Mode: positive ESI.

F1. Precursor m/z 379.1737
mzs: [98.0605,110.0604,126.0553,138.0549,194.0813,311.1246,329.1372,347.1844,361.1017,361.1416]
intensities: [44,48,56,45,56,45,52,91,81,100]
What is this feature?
Fragments with one fitting formula: 138.0549 C7H8NO2+, 126.0553 C6H8NO2+, 110.0604 C6H8NO+, 98.0605 C5H8NO+. tR 0.6 min.

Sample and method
Source given for the study: environmental samples
Acquired on: Q Exactive
Preparation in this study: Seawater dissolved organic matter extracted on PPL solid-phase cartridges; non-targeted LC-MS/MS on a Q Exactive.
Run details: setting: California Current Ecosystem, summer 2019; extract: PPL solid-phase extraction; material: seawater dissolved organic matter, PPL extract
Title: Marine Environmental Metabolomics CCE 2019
